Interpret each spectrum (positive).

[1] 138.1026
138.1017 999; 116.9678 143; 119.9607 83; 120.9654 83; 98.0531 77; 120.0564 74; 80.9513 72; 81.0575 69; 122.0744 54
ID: Tentative composition C7H12N3+. This scan alone may not settle the call. It comes off at 13.3 min.

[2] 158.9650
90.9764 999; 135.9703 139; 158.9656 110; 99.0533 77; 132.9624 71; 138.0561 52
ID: Reads as salt cluster ion (C2H2O4Na3+). This scan alone may not settle the call. Estimated probability 0.94. It comes off at 13.4 min.

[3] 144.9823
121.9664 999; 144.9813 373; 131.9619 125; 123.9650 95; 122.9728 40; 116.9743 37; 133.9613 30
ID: Reads as inorganic or metal-containing ion. Estimated probability 0.80. It comes off at 13.5 min.

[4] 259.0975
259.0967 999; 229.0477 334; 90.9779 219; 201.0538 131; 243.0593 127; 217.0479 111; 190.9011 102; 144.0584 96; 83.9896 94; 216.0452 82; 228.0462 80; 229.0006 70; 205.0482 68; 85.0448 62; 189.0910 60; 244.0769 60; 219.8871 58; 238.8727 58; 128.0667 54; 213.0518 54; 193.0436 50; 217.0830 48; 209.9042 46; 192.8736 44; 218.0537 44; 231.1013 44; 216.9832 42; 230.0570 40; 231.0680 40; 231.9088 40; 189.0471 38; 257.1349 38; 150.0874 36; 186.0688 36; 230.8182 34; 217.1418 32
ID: Tentative composition C15H15O4+. It comes off at 13.6 min.

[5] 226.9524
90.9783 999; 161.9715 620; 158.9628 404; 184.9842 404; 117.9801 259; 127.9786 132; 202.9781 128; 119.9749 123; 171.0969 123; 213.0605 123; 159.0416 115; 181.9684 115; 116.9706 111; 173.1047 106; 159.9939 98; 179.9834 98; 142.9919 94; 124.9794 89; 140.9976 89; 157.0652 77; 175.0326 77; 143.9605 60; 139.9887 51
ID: Reads as inorganic or metal-containing ion. Estimated probability 0.80. It comes off at 13.6 min.

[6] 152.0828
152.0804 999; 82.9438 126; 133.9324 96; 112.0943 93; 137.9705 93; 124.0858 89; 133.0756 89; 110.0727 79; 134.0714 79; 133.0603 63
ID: Tentative composition C7H10N3O+. This scan alone may not settle the call. It comes off at 13.7 min.

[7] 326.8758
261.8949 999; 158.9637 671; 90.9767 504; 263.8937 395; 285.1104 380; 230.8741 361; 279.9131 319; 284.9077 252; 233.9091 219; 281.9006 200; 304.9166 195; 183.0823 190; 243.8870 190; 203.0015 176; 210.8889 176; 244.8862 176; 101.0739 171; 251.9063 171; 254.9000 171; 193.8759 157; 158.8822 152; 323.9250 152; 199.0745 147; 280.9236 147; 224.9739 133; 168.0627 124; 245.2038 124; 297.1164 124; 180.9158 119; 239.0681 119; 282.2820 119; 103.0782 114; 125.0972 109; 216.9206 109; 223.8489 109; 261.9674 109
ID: Reads as inorganic or metal-containing ion. This scan alone may not settle the call. Estimated probability 0.78. It comes off at 13.7 min.

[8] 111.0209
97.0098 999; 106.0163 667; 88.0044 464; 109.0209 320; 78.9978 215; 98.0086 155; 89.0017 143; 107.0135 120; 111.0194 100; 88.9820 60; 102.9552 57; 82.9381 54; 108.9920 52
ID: Tentative composition C2H8O3P+. This scan alone may not settle the call. Much of the strong signal is not assigned to this ion. It comes off at 13.8 min.

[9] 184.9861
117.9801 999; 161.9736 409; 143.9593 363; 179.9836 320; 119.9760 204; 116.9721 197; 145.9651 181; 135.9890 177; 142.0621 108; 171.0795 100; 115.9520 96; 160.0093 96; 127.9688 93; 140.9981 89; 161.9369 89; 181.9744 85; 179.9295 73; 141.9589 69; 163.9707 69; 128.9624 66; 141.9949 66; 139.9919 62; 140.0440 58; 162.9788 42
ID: Reads as inorganic or metal-containing ion. Estimated probability 0.80. It comes off at 13.9 min.

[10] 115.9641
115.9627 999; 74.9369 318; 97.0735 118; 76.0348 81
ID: Reads as inorganic or metal-containing ion. This scan alone may not settle the call. Estimated probability 0.77. It comes off at 13.9 min.

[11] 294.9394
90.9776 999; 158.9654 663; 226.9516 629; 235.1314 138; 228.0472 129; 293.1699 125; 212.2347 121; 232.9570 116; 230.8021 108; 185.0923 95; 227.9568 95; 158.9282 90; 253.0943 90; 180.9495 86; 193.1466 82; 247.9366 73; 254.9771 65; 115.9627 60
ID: Reads as salt cluster ion (C4O4F6Na3+). Estimated probability 0.97. It comes off at 13.9 min.

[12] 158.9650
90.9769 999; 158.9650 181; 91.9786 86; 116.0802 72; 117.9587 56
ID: Reads as salt cluster ion (C2H2O4Na3+). This scan alone may not settle the call. Estimated probability 0.94. It comes off at 14.0 min.

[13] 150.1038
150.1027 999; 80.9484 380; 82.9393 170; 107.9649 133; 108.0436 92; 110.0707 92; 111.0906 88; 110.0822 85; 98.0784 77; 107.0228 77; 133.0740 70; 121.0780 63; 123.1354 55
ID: Tentative composition C8H12N3+. This scan alone may not settle the call. It comes off at 14.0 min.

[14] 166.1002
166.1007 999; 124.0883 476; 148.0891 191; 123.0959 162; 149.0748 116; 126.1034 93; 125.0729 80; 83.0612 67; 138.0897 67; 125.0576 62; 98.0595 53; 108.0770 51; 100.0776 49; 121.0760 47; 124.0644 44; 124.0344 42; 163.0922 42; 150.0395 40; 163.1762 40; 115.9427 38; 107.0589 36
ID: Losses from the precursor: H2O to 148.0891. It comes off at 14.0 min.

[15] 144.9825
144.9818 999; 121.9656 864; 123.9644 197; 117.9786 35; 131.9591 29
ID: Reads as inorganic or metal-containing ion. Estimated probability 0.80. It comes off at 14.0 min.

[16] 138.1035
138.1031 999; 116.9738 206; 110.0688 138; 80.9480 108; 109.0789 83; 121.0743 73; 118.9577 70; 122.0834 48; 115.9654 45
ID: Tentative composition C7H12N3+. This scan alone may not settle the call. It comes off at 14.1 min.

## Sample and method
Organism: Citrus sinensis
Mass spectrometer: maXis 4G
Preparation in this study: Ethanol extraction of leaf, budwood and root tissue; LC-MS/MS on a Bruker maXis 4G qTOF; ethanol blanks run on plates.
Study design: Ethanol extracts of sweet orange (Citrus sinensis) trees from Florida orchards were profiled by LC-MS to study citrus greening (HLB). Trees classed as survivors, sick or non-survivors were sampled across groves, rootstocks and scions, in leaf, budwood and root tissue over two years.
Setting: orchard grove
Material: Leaf
Strain: Parson Brown scion
Disease rating: 1.5
Genotype: rootstock Sour Orange
Extract: ethanol
Health: Survivor
Project: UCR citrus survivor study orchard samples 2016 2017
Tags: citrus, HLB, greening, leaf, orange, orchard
